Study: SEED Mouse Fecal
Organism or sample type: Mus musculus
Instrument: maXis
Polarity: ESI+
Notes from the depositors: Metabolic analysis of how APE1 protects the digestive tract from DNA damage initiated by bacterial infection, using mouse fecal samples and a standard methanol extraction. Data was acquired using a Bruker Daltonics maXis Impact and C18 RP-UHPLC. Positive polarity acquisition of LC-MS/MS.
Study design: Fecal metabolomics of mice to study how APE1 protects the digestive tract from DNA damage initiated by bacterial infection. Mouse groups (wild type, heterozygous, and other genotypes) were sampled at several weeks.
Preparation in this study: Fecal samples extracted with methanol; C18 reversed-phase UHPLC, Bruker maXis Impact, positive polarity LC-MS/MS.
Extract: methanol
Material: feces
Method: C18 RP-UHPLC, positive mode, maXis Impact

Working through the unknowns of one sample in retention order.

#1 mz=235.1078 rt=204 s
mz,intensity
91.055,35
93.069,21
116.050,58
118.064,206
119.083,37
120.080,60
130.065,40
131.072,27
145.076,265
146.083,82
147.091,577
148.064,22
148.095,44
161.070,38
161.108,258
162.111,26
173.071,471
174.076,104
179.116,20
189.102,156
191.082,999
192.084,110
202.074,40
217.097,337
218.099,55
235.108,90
[M+H]+ of C12H14N2O3; best candidate, uncertain: 4-(2-hydroxyethyl)-6,7-dimethyl-1H-quinoxaline-2,3-dione, Cc1cc2[nH]c(=O)c(=O)n(CCO)c2cc1C. Estimated probability 0.57.
Ranked candidates for C12H14N2O3 [M+H]+: 4-(2-hydroxyethyl)-6,7-dimethyl-1H-quinoxaline-2,3-dione, Cc1cc2[nH]c(=O)c(=O)n(CCO)c2cc1C 57%; none of these 43%
Peak formulas, by exact mass: 116.050 C8H6N+; 118.064 C8H8N+; 120.080 C8H10N+; 145.076 C9H9N2+ loss of C3H6O3; 147.091 C9H11N2+ loss of C3H4O3; 161.108 C10H13N2+ loss of C2H2O3; 173.071 C10H9N2O+ loss of C2H6O2; 189.102 C11H13N2O+ loss of CH2O2; 191.082 C10H11N2O2+ loss of C2H4O; 217.097 C12H13N2O2+ loss of H2O; 235.108 C12H15N2O3+ precursor

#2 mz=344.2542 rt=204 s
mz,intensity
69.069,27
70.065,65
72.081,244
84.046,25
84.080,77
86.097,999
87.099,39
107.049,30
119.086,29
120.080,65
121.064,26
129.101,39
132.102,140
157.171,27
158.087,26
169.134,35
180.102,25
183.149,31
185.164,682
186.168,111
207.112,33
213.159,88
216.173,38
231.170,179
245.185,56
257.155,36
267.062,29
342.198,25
[M+H]+ of C17H33N3O4; a weak lead is Val-Leu-Ile, CCC(C)C(NC(=O)C(CC(C)C)NC(=O)C(N)C(C)C)C(=O)O or something close to it. Estimated probability 0.51.
Ranked candidates for C17H33N3O4 [M+H]+: Val-Ile-Ile, CCC(C)C(NC(=O)C(NC(=O)C(N)C(C)C)C(C)CC)C(=O)O 6%; Val-Ile-Leu, CCC(C)C(NC(=O)C(N)C(C)C)C(=O)NC(CC(C)C)C(=O)O 4%; Val-Leu-Ile, CCC(C)C(NC(=O)C(CC(C)C)NC(=O)C(N)C(C)C)C(=O)O 3%; none of these 87%
Peak formulas, by exact mass: 70.065 C4H8N+; 72.081 C4H10N+; 84.080 C5H10N+; 86.097 C5H12N+; 120.080 C8H10N+; 132.102 C6H14NO2+; 185.164 C10H21N2O+; 213.159 C11H21N2O2+; 231.170 C11H23N2O3+; 245.185 C12H25N2O3+ loss of C5H9NO

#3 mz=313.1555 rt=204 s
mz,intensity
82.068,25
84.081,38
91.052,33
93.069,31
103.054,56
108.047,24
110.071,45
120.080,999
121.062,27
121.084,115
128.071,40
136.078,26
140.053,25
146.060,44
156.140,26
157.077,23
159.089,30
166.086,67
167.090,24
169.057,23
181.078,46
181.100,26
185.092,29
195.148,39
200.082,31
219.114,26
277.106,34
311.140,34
Likely Phe-Phe, NC(Cc1ccccc1)C(=O)NC(Cc1ccccc1)C(=O)O or a close isomer (C18H20N2O3, [M+H]+). Likely class: Carboxylic acids and derivatives. Estimated probability 0.84.
Ranked candidates for C18H20N2O3 [M+H]+: Phe-Phe, NC(Cc1ccccc1)C(=O)NC(Cc1ccccc1)C(=O)O 84%; none of these 16%
Peak formulas, by exact mass: 103.054 C8H7+; 120.080 C8H10N+; 146.060 C9H8NO+; 166.086 C9H12NO2+

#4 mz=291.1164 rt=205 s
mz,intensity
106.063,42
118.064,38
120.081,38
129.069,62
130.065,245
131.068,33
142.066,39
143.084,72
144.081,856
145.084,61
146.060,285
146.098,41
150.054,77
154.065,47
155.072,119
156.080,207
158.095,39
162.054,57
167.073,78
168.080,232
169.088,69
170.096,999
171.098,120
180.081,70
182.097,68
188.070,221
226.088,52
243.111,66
C15H19N2O2S+; most likely C15H18N2O2S as [M+H]+. No structure assigned. Estimated probability 0.87.
Ranked candidates for C15H18N2O2S [M+H]+: CSCCC1NC(C(=O)O)Cc2c1[nH]c1ccccc21 (in silico) 18%; none of these 82%
Peak formulas, by exact mass: 106.063 C7H8N+; 129.069 C10H9+; 130.065 C9H8N+; 143.084 C11H11+; 144.081 C10H10N+; 146.060 C9H8NO+; 150.054 C8H8NO2+; 154.065 C11H8N+; 156.080 C11H10N+; 162.054 C9H8NO2+; 168.080 C12H10N+; 170.096 C12H12N+; 180.081 C13H10N+; 188.070 C11H10NO2+; 243.111 C14H15N2O2+ loss of CH4S

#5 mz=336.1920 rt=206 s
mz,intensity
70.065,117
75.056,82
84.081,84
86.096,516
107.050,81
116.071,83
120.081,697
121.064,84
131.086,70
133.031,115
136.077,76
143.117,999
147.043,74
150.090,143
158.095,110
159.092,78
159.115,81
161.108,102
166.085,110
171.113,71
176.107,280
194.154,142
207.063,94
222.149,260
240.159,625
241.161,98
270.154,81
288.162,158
[M+H]+ of C17H25N3O4; a weak lead is Gly-Leu-Phe, CC(C)CC(NC(=O)CN)C(=O)NC(Cc1ccccc1)C(=O)O or something close to it. Estimated probability 0.50.
Ranked candidates for C17H25N3O4 [M+H]+: Gly-Leu-Phe, CC(C)CC(NC(=O)CN)C(=O)NC(Cc1ccccc1)C(=O)O 26%; Leu-Gly-Phe, CC(C)CC(N)C(=O)NCC(=O)NC(Cc1ccccc1)C(=O)O 16%; Gly-Ile-Phe, CCC(C)C(NC(=O)CN)C(=O)NC(Cc1ccccc1)C(=O)O 5%; none of these 53%
Peak formulas, by exact mass: 70.065 C4H8N+; 75.056 C2H7N2O+; 84.081 C5H10N+; 86.096 C5H12N+; 107.050 C7H7O+; 116.071 C5H10NO2+; 120.081 C8H10N+; 121.064 C8H9O+; 131.086 C10H11+; 136.077 C8H10NO+; 143.117 C7H15N2O+; 147.043 C9H7O2+; 150.090 C9H12NO+; 158.095 C11H12N+; 159.092 C10H11N2+; 159.115 C12H15+; 161.108 C10H13N2+; 166.085 C9H12NO2+; 171.113 C8H15N2O2+; 176.107 C11H14NO+; 194.154 C12H20NO+; 222.149 C13H20NO2+; 240.159 C13H22NO3+ loss of C4H4N2O

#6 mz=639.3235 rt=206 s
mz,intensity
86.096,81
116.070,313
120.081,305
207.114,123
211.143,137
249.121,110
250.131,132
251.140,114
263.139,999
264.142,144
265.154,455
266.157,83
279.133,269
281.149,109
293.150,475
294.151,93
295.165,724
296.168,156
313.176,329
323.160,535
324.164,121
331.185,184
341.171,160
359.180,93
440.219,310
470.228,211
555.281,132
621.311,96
Best ion formula, uncertain: C30H47N4O11+. Estimated probability 0.64.
Ranked candidates for C30H46N4O11 [M+H]+: CC(C)CC(NC(=O)C(NCC(=O)C(O)C(O)C(O)CO)C(C)O)C(=O)NC(Cc1ccccc1)C(=O)N1CCCC1C(=O)O (in silico) 14%; none of these 86%
Peak formulas, by exact mass: 86.096 C5H12N+; 116.070 C5H10NO2+; 120.081 C8H10N+; 211.143 C11H19N2O2+; 249.121 C13H17N2O3+; 250.131 C16H16N3+; 265.154 C14H21N2O3+; 279.133 C14H19N2O4+; 440.219 C17H34N3O10+; 621.311 C30H45N4O10+ loss of H2O

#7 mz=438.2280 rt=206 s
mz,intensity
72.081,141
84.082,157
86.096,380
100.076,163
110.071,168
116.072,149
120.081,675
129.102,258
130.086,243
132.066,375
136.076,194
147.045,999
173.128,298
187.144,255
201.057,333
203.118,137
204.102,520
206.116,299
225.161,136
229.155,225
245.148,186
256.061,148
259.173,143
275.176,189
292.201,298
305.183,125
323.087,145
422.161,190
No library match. Formula: undetermined. Fragments with one fitting formula: 86.096 C5H12N+, 84.082 C5H10N+, 72.081 C4H10N+. Possible markers: 86.096 (leucine or isoleucine immonium), 84.082 (lysine or pipecolate immonium).

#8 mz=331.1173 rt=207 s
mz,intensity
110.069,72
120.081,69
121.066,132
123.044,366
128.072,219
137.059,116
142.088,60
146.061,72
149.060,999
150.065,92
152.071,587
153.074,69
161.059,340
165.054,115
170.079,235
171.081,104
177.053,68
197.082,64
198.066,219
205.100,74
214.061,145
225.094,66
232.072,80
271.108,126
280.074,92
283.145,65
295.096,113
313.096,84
Best ion formula, uncertain: C18H19O6+. This scan alone may not settle the call. Estimated probability 0.76.
Peak formulas, by exact mass: 121.066 C8H9O+; 123.044 C7H7O2+; 137.059 C8H9O2+; 149.060 C9H9O2+; 161.059 C10H9O2+; 165.054 C9H9O3+; 177.053 C10H9O3+; 205.100 C16H13+; 295.096 C18H15O4+ loss of 2 H2O

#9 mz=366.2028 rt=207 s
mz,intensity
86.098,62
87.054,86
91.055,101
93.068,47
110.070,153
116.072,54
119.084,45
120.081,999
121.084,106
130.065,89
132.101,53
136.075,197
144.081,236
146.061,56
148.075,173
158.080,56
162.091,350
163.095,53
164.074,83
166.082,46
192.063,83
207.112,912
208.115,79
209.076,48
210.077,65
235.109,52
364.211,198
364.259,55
C18H28N3O5+; most likely C18H27N3O5 as [M+H]+. No structure assigned. Estimated probability 0.94.
Ranked candidates for C18H27N3O5 [M+H]+: Ser-Phe-Leu, CC(C)CC(NC(=O)C(Cc1ccccc1)NC(=O)C(N)CO)C(=O)O 23%; Ser-Phe-Ile, CCC(C)C(NC(=O)C(Cc1ccccc1)NC(=O)C(N)CO)C(=O)O 15%; none of these 62%
Peak formulas, by exact mass: 87.054 C3H7N2O+; 91.055 C7H7+; 93.068 C7H9+; 110.070 C5H8N3+; 116.072 C5H10NO2+; 119.084 C9H11+; 120.081 C8H10N+; 130.065 C9H8N+; 132.101 C6H14NO2+; 136.075 C8H10NO+; 144.081 C10H10N+; 146.061 C9H8NO+; 148.075 C9H10NO+; 158.080 C7H12NO3+; 162.091 C10H12NO+; 166.082 C4H12N3O4+; 207.112 C11H15N2O2+; 210.077 C10H12NO4+

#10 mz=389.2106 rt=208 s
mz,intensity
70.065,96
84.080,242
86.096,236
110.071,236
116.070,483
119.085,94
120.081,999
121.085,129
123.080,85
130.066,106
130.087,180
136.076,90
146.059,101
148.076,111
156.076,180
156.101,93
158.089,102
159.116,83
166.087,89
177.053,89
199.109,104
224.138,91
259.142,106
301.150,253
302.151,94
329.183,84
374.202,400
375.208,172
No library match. Formula: undetermined. Fragments with one fitting formula: 116.070 C5H10NO2+, 86.096 C5H12N+, 84.080 C5H10N+, 70.065 C4H8N+. Possible markers: 86.096 (leucine or isoleucine immonium), 84.080 (lysine or pipecolate immonium).

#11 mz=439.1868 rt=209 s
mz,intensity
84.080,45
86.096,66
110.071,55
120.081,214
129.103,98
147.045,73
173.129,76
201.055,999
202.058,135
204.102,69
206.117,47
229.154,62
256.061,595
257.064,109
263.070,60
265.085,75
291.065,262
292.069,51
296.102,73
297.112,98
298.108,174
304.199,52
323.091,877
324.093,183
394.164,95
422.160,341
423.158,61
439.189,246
C24H27N2O6+; most likely C24H26N2O6 as [M+H]+. No structure assigned. Estimated probability 0.83.
Peak formulas, by exact mass: 84.080 C5H10N+; 86.096 C5H12N+; 120.081 C8H10N+; 129.103 C6H13N2O+; 147.045 C9H7O2+; 173.129 C8H17N2O2+; 201.055 C12H9O3+; 204.102 C12H14NO2+; 206.117 C12H16NO2+; 256.061 C14H10NO4+; 263.070 C17H11O3+; 265.085 C17H13O3+; 291.065 C18H11O4+; 297.112 C18H17O4+; 298.108 C17H16NO4+; 323.091 C19H15O5+; 394.164 C23H24NO5+ loss of CH3NO; 422.160 C24H24NO6+ loss of NH3; 439.189 C24H27N2O6+ precursor

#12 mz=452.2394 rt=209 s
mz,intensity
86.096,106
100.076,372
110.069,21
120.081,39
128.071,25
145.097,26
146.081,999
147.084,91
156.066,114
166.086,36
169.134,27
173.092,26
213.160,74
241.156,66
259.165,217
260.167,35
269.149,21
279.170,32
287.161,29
C22H34N3O7+; most likely C22H33N3O7 as [M+H]+. No structure assigned. Estimated probability 0.88.
Peak formulas, by exact mass: 86.096 C5H12N+; 100.076 C5H10NO+; 146.081 C6H12NO3+; 156.066 C7H10NO3+; 213.160 C11H21N2O2+; 259.165 C12H23N2O4+

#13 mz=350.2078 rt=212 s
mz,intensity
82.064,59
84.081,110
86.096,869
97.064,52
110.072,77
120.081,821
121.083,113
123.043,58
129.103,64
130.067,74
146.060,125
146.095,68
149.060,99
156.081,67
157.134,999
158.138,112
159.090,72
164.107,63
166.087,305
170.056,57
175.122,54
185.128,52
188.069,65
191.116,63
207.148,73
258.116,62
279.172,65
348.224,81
[M+H]+ of C18H27N3O4; a weak lead is Ala-Leu-Phe, CC(C)CC(NC(=O)C(C)N)C(=O)NC(Cc1ccccc1)C(=O)O or something close to it. Estimated probability 0.52.
Ranked candidates for C18H27N3O4 [M+H]+: Ala-Leu-Phe, CC(C)CC(NC(=O)C(C)N)C(=O)NC(Cc1ccccc1)C(=O)O 40%; Ala-Ile-Phe, CCC(C)C(NC(=O)C(C)N)C(=O)NC(Cc1ccccc1)C(=O)O 4%; Ala-Phe-Leu, CC(C)CC(NC(=O)C(Cc1ccccc1)NC(=O)C(C)N)C(=O)O 3%; none of these 53%
Peak formulas, by exact mass: 82.064 C5H8N+; 84.081 C5H10N+; 86.096 C5H12N+; 97.064 C6H9O+; 110.072 C5H8N3+; 120.081 C8H10N+; 123.043 C7H7O2+; 129.103 C6H13N2O+; 146.060 C9H8NO+; 146.095 C10H12N+; 149.060 C9H9O2+; 156.081 C11H10N+; 157.134 C8H17N2O+; 159.090 C10H11N2+; 164.107 C10H14NO+; 166.087 C9H12NO2+; 170.056 C6H8N3O3+; 175.122 C11H15N2+; 185.128 C9H17N2O2+; 188.069 C11H10NO2+; 191.116 C11H15N2O+; 207.148 C12H19N2O+

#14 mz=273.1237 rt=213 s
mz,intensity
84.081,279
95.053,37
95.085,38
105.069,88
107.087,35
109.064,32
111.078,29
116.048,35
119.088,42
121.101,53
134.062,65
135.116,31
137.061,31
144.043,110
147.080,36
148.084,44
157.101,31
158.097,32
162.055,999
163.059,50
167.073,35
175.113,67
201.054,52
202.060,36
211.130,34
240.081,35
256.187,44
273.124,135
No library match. Formula candidates: C15H17N2O3+, score 0.32. Fragments with one fitting formula: 84.081 C5H10N+. Possible markers: 84.081 (lysine or pipecolate immonium).

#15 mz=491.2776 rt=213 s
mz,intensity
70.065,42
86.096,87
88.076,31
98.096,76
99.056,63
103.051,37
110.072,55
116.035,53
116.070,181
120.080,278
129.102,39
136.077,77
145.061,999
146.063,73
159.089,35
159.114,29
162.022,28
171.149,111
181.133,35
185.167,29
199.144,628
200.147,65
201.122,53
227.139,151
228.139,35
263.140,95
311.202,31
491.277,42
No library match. Formula: undetermined. Fragments with one fitting formula: 116.070 C5H10NO2+, 99.056 C4H7N2O+, 98.096 C6H12N+, 86.096 C5H12N+.
